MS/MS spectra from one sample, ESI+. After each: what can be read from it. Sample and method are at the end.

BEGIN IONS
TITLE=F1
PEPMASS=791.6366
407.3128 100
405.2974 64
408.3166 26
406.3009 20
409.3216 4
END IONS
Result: Best ion formula, uncertain: C46H88NaO8+. Another ion of the same compound would help confirm this. Confidence 0.67. It comes off at 9.3 min.
Peaks: 407.3128 C23H44NaO4+; 405.2974 C23H42NaO4+

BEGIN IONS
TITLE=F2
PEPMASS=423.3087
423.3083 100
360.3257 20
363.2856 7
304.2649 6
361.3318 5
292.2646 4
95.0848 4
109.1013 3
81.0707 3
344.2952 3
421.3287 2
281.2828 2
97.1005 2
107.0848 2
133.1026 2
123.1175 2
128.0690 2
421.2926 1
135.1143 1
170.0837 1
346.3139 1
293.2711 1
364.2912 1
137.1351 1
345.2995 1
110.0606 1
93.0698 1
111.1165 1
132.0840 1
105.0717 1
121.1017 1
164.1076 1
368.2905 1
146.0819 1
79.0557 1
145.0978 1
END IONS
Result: The ion is C23H44NaO5+. Another ion of the same compound would help confirm this. It comes off at 9.3 min.

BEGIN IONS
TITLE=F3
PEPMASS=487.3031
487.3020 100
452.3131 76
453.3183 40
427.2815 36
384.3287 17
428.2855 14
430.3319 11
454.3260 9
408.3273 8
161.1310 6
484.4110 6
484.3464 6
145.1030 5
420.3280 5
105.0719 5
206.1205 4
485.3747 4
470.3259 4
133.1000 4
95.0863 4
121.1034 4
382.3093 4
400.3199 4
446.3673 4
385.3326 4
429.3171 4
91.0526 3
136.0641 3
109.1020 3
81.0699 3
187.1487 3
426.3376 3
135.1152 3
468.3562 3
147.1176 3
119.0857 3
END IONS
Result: Best ion formula, uncertain: C27H44NaO6+. Confidence 0.88. It comes off at 9.4 min.
Peaks: 487.3020 C27H44NaO6+ precursor; 427.2815 C25H40NaO4+ (C2H4O2 lost); 187.1487 C14H19+; 147.1176 C11H15+; 109.1020 C8H13+; 95.0863 C7H11+; 81.0699 C6H9+

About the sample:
Source given for the study: food metagenome
Acquired on: maXis
This injection: material: avocado; method: dilution 1x
Project: GFOP - subsets - Qemistree
Keywords: food, global foodomics
Repository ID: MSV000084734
